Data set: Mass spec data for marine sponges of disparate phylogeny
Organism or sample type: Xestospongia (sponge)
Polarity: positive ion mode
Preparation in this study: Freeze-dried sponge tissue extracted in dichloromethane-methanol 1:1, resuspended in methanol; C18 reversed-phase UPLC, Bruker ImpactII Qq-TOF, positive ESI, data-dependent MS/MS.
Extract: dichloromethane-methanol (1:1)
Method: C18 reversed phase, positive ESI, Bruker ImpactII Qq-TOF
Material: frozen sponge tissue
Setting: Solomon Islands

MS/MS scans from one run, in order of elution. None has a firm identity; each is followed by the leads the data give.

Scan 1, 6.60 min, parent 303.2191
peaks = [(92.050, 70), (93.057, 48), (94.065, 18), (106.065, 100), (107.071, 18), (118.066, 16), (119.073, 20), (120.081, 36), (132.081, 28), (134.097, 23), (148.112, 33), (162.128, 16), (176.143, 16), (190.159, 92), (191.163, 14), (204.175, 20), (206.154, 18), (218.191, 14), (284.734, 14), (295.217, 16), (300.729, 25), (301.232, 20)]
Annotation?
Fragments with one fitting formula: 162.128 C11H16N+, 148.112 C10H14N+, 134.097 C9H12N+, 132.081 C9H10N+, 120.081 C8H10N+, 118.066 C8H8N+, 106.065 C7H8N+, 94.065 C6H8N+, 92.050 C6H6N+. Formula: undetermined. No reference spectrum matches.

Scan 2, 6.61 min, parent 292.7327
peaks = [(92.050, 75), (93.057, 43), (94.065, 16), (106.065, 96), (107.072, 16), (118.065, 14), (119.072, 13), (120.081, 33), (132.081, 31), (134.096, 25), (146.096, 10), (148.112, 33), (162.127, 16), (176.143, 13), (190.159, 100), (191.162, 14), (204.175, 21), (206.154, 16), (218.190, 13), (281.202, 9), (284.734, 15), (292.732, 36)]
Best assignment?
Fragments with one fitting formula: 92.050 C6H6N+. Formula: undetermined. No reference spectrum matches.

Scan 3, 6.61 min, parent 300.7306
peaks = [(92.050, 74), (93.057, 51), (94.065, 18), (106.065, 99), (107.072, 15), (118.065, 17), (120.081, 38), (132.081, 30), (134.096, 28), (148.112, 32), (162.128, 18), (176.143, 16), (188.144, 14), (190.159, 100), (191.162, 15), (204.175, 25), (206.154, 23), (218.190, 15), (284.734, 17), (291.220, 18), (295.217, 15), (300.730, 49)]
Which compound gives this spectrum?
Fragments with one fitting formula: 94.065 C6H8N+, 92.050 C6H6N+. Formula: undetermined. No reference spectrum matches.

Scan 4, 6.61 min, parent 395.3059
peaks = [(92.049, 49, "C6H6N+"), (93.057, 39), (106.065, 87, "C7H8N+"), (107.072, 20), (118.065, 16, "C8H8N+"), (119.073, 19), (120.081, 39, "C8H10N+"), (132.081, 34, "C9H10N+"), (134.096, 32, "C9H12N+"), (146.096, 20, "C10H12N+"), (148.112, 26, "C10H14N+"), (162.127, 19, "C11H16N+"), (190.159, 100, "C13H20N+"), (191.163, 17), (204.174, 31, "C14H22N+"), (216.175, 17, "C15H22N+"), (218.190, 21, "C15H24N+"), (295.217, 26, "C20H27N2+"), (379.311, 64), (380.315, 23), (393.326, 37), (395.305, 38, "precursor")]
Identity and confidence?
Likely formula C26H38N2O ([M+H]+, ion C26H39N2O+). Confidence 0.72.

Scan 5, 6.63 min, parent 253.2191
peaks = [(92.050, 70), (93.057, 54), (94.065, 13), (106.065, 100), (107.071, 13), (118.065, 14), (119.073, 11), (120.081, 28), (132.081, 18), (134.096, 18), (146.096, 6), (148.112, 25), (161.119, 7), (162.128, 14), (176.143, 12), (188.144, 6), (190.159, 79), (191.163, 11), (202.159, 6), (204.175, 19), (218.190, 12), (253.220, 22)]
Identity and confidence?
Formula: undetermined. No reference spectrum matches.

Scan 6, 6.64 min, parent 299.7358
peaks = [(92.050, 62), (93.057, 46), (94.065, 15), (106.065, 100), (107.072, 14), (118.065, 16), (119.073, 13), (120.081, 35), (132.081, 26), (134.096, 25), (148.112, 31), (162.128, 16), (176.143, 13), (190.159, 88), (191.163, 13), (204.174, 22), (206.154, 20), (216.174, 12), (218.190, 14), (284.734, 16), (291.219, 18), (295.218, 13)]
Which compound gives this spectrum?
Fragments with one fitting formula: 94.065 C6H8N+, 92.050 C6H6N+. Formula: undetermined. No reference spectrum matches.

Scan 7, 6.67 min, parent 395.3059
peaks = [(92.050, 44, "C6H6N+"), (93.057, 38), (94.065, 15, "C6H8N+"), (106.065, 77, "C7H8N+"), (107.072, 17), (118.065, 16, "C8H8N+"), (119.072, 20), (120.081, 35, "C8H10N+"), (132.081, 32, "C9H10N+"), (134.096, 28, "C9H12N+"), (146.096, 16, "C10H12N+"), (148.112, 25, "C10H14N+"), (162.128, 17, "C11H16N+"), (188.144, 15, "C13H18N+"), (190.159, 100, "C13H20N+"), (204.174, 23, "C14H22N+"), (218.190, 18, "C15H24N+"), (295.216, 25, "C20H27N2+"), (379.310, 61), (380.316, 19), (393.326, 30), (395.306, 29, "precursor")]
Best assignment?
Likely formula C26H38N2O ([M+H]+, ion C26H39N2O+). Confidence 0.72.

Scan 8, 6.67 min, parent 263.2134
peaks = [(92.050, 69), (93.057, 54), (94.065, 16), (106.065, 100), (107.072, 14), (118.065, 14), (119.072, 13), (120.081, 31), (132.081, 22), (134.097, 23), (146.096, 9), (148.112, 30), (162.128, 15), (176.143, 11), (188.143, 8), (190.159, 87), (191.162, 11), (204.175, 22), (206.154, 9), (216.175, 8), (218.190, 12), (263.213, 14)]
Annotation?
Fragments with one fitting formula: 162.128 C11H16N+, 148.112 C10H14N+, 146.096 C10H12N+, 134.097 C9H12N+, 132.081 C9H10N+, 120.081 C8H10N+, 118.065 C8H8N+, 106.065 C7H8N+, 94.065 C6H8N+, 92.050 C6H6N+. Tentative formulas, best first: C16H27N2O+ (97% of fragment height). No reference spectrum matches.

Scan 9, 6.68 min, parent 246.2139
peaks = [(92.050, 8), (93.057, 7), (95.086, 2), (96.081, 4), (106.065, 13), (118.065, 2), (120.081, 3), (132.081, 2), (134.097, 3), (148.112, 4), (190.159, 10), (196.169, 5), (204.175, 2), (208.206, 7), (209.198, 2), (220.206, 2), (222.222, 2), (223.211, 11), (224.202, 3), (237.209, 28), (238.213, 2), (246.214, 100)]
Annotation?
Formula: undetermined. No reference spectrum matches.

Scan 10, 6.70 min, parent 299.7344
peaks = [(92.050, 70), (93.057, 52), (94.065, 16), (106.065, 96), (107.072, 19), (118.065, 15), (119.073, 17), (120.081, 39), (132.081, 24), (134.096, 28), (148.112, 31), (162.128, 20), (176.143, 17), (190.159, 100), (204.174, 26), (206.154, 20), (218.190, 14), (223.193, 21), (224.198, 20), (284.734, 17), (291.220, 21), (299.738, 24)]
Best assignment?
Fragments with one fitting formula: 94.065 C6H8N+, 92.050 C6H6N+. Formula: undetermined. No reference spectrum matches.

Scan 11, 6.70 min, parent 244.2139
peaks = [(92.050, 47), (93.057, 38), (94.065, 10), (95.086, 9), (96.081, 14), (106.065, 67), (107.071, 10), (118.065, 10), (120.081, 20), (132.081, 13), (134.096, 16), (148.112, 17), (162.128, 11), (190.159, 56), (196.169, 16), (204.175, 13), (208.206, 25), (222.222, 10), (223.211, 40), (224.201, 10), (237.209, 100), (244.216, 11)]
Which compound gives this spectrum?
Formula: undetermined. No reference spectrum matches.

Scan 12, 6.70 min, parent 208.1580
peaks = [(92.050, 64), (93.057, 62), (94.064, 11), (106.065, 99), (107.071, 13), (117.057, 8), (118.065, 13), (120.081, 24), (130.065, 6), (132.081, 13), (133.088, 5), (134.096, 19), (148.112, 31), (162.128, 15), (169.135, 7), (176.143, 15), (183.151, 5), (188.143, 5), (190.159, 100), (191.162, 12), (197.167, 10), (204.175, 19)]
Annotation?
Fragments with one fitting formula: 162.128 C11H16N+, 148.112 C10H14N+, 134.096 C9H12N+. Formula: undetermined. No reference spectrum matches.

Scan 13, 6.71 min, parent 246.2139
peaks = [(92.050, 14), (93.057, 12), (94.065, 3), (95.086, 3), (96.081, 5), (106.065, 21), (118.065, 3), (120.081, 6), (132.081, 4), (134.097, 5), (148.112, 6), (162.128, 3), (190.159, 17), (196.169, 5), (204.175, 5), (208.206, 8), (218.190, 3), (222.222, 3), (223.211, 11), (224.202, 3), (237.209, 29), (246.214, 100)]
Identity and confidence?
Formula: undetermined. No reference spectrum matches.

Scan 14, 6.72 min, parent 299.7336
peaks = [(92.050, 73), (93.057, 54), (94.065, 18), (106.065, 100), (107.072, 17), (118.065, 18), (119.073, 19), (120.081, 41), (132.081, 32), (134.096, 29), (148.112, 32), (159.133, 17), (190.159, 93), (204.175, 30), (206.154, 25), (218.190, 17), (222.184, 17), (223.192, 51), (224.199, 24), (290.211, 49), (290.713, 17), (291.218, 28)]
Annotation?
Fragments with one fitting formula: 94.065 C6H8N+, 92.050 C6H6N+. Formula: undetermined. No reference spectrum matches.

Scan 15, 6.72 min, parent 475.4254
peaks = [(92.050, 15, "C6H6N+"), (93.057, 10), (106.065, 28, "C7H8N+"), (120.081, 19, "C8H10N+"), (132.080, 13, "C9H10N+"), (134.096, 12, "C9H12N+"), (148.112, 12, "C10H14N+"), (162.127, 10, "C11H16N+"), (176.143, 8, "C12H18N+"), (190.159, 47, "C13H20N+"), (191.163, 8), (204.175, 14, "C14H22N+"), (218.191, 9, "C15H24N+"), (236.201, 10, "C15H26NO+"), (295.217, 14), (309.233, 10), (379.311, 31), (380.316, 9), (393.326, 16), (459.394, 13, "C29H51N2O2+ (loss of CH4)"), (473.410, 26), (475.425, 100, "precursor")]
What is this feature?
Likely formula C30H54N2O2 ([M+H]+, ion C30H55N2O2+). Confidence 0.82.

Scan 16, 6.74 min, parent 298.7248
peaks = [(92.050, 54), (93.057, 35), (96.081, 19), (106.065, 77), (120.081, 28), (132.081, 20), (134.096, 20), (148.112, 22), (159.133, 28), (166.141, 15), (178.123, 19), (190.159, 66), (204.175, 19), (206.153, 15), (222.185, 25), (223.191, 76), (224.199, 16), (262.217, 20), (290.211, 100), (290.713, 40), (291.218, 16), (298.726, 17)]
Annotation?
Fragments with one fitting formula: 96.081 C6H10N+, 92.050 C6H6N+. Formula: undetermined. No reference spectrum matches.

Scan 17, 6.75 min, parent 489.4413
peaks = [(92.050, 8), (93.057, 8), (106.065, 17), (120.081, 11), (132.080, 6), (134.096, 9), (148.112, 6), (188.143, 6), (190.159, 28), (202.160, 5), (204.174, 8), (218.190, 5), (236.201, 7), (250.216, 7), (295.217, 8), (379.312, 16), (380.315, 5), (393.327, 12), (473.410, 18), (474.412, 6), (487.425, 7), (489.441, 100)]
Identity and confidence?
Tentative formulas, best first: C31H57N2O2+ (75% of fragment height). If right, neutral C31H56N2O2, [M+H]+. Assuming C31H57N2O2+: main product ions: 473.410 C30H53N2O2+, 250.216 C16H28NO+, 236.201 C15H26NO+, 218.190 C15H24N+, 204.174 C14H22N+, 202.160 C14H20N+, 190.159 C13H20N+, 188.143 C13H18N+, 148.112 C10H14N+, 134.096 C9H12N+, 132.080 C9H10N+, 120.081 C8H10N+, 106.065 C7H8N+, 92.050 C6H6N+. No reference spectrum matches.

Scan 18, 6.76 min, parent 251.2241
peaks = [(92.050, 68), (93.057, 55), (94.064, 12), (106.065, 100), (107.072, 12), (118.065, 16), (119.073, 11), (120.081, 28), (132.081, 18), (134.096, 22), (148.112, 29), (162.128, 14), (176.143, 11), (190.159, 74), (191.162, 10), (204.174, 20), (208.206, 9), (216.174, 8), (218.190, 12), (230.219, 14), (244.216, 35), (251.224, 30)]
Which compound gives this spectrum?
Fragments with one fitting formula: 162.128 C11H16N+, 148.112 C10H14N+, 134.096 C9H12N+, 120.081 C8H10N+, 106.065 C7H8N+, 92.050 C6H6N+. Formula: undetermined. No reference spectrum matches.

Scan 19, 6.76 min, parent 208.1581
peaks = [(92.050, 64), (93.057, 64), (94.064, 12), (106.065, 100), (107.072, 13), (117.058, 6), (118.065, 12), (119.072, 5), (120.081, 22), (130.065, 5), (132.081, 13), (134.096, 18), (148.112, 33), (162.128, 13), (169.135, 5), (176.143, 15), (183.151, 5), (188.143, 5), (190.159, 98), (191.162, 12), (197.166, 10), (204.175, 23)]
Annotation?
Fragments with one fitting formula: 162.128 C11H16N+, 148.112 C10H14N+, 134.096 C9H12N+. Formula: undetermined. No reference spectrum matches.

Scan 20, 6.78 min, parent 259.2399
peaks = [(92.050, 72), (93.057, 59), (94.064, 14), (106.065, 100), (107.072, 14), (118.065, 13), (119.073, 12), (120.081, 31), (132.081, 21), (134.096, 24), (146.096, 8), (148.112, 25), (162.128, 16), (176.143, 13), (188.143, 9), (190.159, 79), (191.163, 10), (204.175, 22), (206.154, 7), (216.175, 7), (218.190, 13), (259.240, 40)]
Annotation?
Formula: undetermined. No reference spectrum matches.

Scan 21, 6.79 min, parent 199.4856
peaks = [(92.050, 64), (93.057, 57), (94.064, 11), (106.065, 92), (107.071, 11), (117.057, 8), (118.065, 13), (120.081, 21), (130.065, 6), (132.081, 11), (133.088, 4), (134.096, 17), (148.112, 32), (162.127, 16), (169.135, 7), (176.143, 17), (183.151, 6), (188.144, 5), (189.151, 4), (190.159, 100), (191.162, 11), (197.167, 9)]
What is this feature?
Formula: undetermined. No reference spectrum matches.

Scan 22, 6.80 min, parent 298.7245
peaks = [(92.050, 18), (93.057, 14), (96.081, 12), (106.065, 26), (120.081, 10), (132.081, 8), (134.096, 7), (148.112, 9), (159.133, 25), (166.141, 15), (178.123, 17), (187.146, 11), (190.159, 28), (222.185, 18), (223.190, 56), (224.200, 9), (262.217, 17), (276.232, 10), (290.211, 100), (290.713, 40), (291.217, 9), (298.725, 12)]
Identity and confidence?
Fragments with one fitting formula: 96.081 C6H10N+, 92.050 C6H6N+. Formula: undetermined. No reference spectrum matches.
